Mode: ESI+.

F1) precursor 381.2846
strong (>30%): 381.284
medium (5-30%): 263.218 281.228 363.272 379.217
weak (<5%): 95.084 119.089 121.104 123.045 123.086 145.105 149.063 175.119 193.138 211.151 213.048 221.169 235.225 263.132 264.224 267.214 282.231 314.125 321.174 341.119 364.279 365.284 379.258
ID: Precursor loses H2O to 363.272. No confident formula. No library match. Retention 4.3 min.

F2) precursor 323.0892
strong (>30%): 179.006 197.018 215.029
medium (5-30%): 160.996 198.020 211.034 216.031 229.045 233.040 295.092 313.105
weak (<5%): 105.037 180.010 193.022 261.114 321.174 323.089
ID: Formula candidates: C14H15N2O7+ 0.53. If right, neutral C14H14N2O7, [M+H]+. If C14H15N2O7+: main product ions: 295.092 C13H15N2O6+, 233.040 C7H9N2O7+, 229.045 C8H9N2O6+, 215.029 C7H7N2O6+, 211.034 C8H7N2O5+, 197.018 C7H5N2O5+. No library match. Retention 4.5 min.

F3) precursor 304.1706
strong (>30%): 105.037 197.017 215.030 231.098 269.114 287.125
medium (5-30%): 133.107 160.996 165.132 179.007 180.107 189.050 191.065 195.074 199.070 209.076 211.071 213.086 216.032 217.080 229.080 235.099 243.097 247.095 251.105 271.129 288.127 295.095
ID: No confident formula. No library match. Retention 4.7 min.

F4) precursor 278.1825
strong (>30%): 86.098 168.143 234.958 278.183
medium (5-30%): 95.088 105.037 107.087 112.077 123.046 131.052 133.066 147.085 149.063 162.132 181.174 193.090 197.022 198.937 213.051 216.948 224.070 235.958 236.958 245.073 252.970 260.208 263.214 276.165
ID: By mass alone: 107.087 C8H11+, 86.098 C5H12N+. Commonly read as 86.098 (leucine or isoleucine immonium), though other structures fit. No confident formula. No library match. Retention 4.3 min.

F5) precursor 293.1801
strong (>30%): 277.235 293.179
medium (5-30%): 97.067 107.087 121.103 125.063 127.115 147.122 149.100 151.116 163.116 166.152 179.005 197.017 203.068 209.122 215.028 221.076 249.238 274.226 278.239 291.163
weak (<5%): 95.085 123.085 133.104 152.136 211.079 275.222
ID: By mass alone: 121.103 C9H13+, 107.087 C8H11+. No confident formula. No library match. Retention 4.3 min.

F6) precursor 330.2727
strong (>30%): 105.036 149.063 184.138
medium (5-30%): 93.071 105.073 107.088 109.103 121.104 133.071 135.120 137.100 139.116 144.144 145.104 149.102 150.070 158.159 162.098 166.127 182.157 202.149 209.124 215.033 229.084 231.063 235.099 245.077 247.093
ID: By mass alone: 109.103 C8H13+, 93.071 C7H9+. No confident formula. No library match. Retention 4.4 min.

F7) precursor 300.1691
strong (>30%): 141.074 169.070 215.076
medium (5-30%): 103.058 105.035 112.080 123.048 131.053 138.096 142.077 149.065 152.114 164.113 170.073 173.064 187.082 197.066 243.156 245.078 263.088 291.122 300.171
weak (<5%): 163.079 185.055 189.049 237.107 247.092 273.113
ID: Best ion formula, uncertain: C20H23NNa+. This ion alone may not settle the call. Much of the strong signal is not assigned to this ion. Retention 4.8 min.

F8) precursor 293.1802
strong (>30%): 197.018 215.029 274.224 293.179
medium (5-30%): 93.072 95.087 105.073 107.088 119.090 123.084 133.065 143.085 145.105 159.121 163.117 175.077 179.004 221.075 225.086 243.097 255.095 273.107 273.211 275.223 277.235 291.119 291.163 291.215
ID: By mass alone: 95.087 C7H11+, 93.072 C7H9+. No confident formula. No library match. Retention 4.4 min.

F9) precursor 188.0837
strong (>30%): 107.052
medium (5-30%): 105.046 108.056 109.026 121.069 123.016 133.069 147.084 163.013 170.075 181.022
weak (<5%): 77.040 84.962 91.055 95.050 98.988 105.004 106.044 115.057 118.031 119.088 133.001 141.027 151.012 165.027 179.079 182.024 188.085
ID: Formula candidates: C7H14N3OS+ 0.45. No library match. Retention 4.8 min.

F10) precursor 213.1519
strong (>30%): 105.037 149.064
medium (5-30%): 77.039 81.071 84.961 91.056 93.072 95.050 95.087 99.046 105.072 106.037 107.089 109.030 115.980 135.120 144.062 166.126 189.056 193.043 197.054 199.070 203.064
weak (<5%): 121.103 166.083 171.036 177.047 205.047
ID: By mass alone: 99.046 C5H7O2+, 95.087 C7H11+, 81.071 C6H9+. No confident formula. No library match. Retention 4.4 min.

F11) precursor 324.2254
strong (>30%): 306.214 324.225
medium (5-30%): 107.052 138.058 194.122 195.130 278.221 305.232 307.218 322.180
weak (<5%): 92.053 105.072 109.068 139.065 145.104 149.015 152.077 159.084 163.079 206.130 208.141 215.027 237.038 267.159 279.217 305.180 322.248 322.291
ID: Precursor loses H2O to 306.214. No confident formula. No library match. Retention 4.3 min.

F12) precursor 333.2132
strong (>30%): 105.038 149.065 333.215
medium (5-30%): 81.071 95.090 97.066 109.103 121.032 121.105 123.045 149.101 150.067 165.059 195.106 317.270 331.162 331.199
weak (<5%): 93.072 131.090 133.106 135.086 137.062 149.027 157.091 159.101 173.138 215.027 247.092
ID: By mass alone: 109.103 C8H13+, 81.071 C6H9+. No confident formula. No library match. Retention 5.2 min.

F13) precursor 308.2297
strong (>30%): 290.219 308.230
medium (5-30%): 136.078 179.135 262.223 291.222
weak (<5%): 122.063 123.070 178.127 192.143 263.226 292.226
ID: Precursor loses H2O to 290.219, CH2O2 to 262.223. No confident formula. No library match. Retention 4.2 min.

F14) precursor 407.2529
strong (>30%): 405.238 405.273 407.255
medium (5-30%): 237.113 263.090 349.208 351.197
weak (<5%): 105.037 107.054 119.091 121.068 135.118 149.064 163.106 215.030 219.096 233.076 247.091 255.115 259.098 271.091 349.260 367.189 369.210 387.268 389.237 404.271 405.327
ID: By mass alone: 163.106 C6H15N2O3+, 135.118 C10H15+. No confident formula. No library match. Retention 5.1 min.

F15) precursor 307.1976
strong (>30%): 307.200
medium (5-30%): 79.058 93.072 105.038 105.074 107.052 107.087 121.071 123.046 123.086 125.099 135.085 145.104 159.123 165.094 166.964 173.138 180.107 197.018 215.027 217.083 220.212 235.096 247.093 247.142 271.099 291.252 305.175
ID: By mass alone: 107.087 C8H11+, 93.072 C7H9+. No confident formula. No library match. Retention 5.0 min.

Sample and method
Sample origin: Homo sapiens
MS platform: impact
Preparation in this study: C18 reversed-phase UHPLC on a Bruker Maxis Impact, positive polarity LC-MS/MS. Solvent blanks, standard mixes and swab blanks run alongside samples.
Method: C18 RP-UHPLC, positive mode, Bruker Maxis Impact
Material: Urine
Dataset: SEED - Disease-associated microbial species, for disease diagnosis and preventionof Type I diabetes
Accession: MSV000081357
